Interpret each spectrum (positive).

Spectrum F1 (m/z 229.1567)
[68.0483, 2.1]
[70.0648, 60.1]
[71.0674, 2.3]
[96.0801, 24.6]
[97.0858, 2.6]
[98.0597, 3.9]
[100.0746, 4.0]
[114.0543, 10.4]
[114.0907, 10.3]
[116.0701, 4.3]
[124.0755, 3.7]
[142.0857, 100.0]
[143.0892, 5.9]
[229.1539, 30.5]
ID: [M]+ of C11H21N2O3; best candidate, uncertain: Tmap, CC(C(=O)N1CCCC1C(=O)[O-])[N+](C)(C)C. Retention time: 0.2 min.
Candidates, with the chance of each: 0.66 Tmap, CC(C(=O)N1CCCC1C(=O)[O-])[N+](C)(C)C as [M]+; 0.03 C[N+](C)(C)CCC(=O)N1CCCC1C(=O)O as [M]+ (in silico); 0.31 something else
Assigned peaks: 70.0648 = C4H8N+; 96.0801 = C6H10N+; 114.0543 = C5H8NO2+; 114.0907 = C6H12NO+; 116.0701 = C5H10NO2+; 142.0857 = C7H12NO2+ (C4H9NO lost); 229.1539 = C11H21N2O3+ precursor

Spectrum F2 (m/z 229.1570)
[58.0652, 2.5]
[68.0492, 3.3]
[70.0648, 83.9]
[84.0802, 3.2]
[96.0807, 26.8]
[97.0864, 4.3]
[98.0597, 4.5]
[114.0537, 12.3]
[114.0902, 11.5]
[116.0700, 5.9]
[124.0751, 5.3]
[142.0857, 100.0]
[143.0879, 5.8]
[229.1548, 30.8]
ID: [M]+ of C11H21N2O3; best candidate, uncertain: Tmap, CC(C(=O)N1CCCC1C(=O)[O-])[N+](C)(C)C. Retention time: 0.3 min.
Candidates, with the chance of each: 0.65 Tmap, CC(C(=O)N1CCCC1C(=O)[O-])[N+](C)(C)C as [M]+; 0.03 C[N+](C)(C)CCC(=O)N1CCCC1C(=O)O as [M]+ (in silico); 0.32 something else
Assigned peaks: 70.0648 = C4H8N+; 96.0807 = C6H10N+; 98.0597 = C5H8NO+; 114.0537 = C5H8NO2+; 114.0902 = C6H12NO+; 116.0700 = C5H10NO2+; 124.0751 = C7H10NO+; 142.0857 = C7H12NO2+ (C4H9NO lost); 229.1548 = C11H21N2O3+ precursor

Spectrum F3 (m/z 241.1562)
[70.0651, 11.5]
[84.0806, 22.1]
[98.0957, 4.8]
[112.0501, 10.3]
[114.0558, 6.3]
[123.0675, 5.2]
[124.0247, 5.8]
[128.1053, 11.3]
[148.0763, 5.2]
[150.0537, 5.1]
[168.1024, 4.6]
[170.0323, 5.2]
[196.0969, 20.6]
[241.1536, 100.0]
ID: Tentative composition C12H21N2O3+. A better scan would help confirm this. Retention time: 0.2 min.
Assigned peaks: 70.0651 = C4H8N+; 84.0806 = C5H10N+; 98.0957 = C6H12N+; 123.0675 = C7H9NO+•; 196.0969 = C10H14NO3+ (C2H7N lost); 241.1536 = C12H21N2O3+ precursor

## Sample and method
Species: Homo sapiens
Acquired on: maXis
Preparation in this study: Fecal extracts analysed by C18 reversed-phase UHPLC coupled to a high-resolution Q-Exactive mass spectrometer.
Sample metadata: material: feces; clinical group: Crohn's disease
Project: IBD Severity Part 2 Human Samples
